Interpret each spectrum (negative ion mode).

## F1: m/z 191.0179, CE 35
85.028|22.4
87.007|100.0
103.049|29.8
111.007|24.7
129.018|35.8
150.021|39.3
Likely formula C6H8O7 ([M-H]-, ion C6H7O7-). Much of the strong signal is not assigned to this ion. The spectrum may be mixed. RT = 170 s

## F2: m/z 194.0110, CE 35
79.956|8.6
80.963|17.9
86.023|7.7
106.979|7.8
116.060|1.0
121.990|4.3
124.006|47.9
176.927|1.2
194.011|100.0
Likely formula C5H9NO5S ([M-H]-, ion C5H8NO5S-). RT = 173 s

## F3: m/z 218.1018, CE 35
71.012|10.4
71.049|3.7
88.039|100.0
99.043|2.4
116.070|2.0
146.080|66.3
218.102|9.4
[M-H]- of C9H17NO5: pantothenic acid, CC(C)(CO)C(O)C(=O)NCCC(=O)O. RT = 173 s

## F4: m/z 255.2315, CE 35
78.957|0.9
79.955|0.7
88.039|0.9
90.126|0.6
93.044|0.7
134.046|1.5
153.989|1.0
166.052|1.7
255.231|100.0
Composition C16H31O2-; not identified further. RT = 176 s

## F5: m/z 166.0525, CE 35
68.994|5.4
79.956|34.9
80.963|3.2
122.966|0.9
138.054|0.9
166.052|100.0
Reads as inorganic or metal-containing ion. This scan alone may not settle the call. RT = 176 s

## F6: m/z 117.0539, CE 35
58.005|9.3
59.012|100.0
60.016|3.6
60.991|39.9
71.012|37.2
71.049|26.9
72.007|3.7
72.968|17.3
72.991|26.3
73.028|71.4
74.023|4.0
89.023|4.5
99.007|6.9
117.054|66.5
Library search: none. Formula: undetermined. Mass differences fit C2H6O to 71.012, C4H8 to 60.991. The spectrum may be mixed. RT = 179 s

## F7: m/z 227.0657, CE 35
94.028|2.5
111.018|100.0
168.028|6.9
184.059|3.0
[M-H]- of C9H12N2O5, probably deoxyuridine, O=c1ccn(C2CC(O)C(CO)O2)c(=O)[nH]1. RT = 182 s

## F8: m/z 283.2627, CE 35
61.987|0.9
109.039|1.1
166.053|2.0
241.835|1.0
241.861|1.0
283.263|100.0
Composition C18H35O2-; not identified further. RT = 182 s

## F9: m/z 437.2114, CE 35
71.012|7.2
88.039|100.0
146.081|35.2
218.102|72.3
Composition C18H33N2O10-; not identified further. RT = 186 s

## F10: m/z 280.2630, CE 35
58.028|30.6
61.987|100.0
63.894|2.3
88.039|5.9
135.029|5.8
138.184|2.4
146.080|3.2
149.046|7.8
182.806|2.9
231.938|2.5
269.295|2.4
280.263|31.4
Composition C18H34NO-; not identified further. This scan alone may not settle the call. Much of the strong signal is not assigned to this ion. RT = 189 s

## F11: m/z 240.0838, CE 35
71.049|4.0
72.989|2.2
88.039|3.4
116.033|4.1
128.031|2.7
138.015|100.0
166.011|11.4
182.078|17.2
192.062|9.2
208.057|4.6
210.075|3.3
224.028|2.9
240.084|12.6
Composition C9H15NNaO5-; not identified further. Another ion of the same compound would help confirm this. Much of the strong signal is not assigned to this ion. RT = 189 s

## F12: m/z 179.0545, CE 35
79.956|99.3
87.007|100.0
Tentative composition C6H11O6-. This scan alone may not settle the call. The spectrum may be mixed. RT = 192 s

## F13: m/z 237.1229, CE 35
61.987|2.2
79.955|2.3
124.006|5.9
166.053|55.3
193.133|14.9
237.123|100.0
Tentative composition C12H17N2O3-. This scan alone may not settle the call. RT = 192 s

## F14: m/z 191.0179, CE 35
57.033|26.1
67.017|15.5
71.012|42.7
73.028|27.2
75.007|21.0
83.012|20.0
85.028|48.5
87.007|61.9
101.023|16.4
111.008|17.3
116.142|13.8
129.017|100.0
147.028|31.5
Composition C6H7O7-; not identified further. RT = 195 s

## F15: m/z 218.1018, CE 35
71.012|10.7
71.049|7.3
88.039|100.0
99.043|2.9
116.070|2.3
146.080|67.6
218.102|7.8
[M-H]- of C9H17NO5: pantothenic acid, CC(C)(CO)C(O)C(=O)NCCC(=O)O. RT = 198 s

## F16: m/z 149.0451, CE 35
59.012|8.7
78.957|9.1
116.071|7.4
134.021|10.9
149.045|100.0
Tentative composition C5H9O5-. This scan alone may not settle the call. RT = 198 s

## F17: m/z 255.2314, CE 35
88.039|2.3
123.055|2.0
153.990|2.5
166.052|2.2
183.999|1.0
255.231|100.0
Composition C16H31O2-; not identified further. RT = 201 s

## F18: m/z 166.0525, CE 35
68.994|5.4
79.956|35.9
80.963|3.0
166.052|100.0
Reads as inorganic or metal-containing ion. This scan alone may not settle the call. RT = 201 s

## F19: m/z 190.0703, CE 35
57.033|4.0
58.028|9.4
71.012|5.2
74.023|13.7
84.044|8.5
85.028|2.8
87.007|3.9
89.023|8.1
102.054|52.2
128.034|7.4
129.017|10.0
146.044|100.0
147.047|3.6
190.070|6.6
Tentative composition C7H12NO5-. The call may need more than this one scan. Much of the strong signal is not assigned to this ion. RT = 208 s

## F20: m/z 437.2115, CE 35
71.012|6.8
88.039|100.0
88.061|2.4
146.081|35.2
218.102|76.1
Composition C18H33N2O10-; not identified further. RT = 211 s

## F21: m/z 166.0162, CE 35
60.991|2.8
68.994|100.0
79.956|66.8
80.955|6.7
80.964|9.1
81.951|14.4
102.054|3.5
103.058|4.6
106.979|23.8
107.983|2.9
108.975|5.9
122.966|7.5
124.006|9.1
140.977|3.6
Reads as inorganic or metal-containing ion. RT = 211 s

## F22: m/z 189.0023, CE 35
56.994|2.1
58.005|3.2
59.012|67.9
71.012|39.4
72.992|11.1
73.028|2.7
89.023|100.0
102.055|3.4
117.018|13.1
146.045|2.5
Tentative composition C6H5O7-. This scan alone may not settle the call. Much of the strong signal is not assigned to this ion. RT = 215 s

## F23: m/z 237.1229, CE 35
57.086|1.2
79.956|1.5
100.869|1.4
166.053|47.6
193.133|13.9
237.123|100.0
Tentative composition C12H17N2O3-. This scan alone may not settle the call. RT = 218 s

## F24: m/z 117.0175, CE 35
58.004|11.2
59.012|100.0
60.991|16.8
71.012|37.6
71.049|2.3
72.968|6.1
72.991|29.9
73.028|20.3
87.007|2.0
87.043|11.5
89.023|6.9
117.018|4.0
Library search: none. Formula: undetermined. Mass differences fit CO2 to 73.028, CH2O2 to 71.012. RT = 221 s

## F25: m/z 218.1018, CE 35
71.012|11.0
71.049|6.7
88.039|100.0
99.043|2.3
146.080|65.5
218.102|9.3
[M-H]- of C9H17NO5: pantothenic acid, CC(C)(CO)C(O)C(=O)NCCC(=O)O. RT = 224 s

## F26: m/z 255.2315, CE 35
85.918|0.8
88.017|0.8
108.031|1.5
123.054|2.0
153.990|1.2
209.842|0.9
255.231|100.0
Likely formula C16H32O2 ([M-H]-, ion C16H31O2-). RT = 227 s

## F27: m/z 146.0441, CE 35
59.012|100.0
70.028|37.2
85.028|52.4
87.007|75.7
Tentative composition C5H8NO4-. May be an in-source fragment. Much of the strong signal is not assigned to this ion. The spectrum may be mixed. RT = 227 s

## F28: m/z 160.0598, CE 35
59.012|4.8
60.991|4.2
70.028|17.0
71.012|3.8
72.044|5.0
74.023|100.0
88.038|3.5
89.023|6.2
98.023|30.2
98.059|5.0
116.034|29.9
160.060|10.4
[M-H]- of C6H11NO4, probably N-acetyl-threonine, CC(=O)NC(C(=O)O)C(C)O. Much of the strong signal is not assigned to this ion. RT = 230 s

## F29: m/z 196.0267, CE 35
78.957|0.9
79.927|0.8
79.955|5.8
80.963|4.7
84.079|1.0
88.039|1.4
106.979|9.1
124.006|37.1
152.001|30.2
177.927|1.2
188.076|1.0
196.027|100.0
Composition C5H10NO5S-; not identified further. RT = 233 s

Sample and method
Organism or sample type: Mus musculus
Instrument: Thermo Q Exactive Orbitrap
Genotype: wild type dam
Health: normal pregnancy (euglycemic)
Material: fetal brain
Treatment: 13C-glucose infusion of dam for 3 hours
Time: embryonic day 15
Data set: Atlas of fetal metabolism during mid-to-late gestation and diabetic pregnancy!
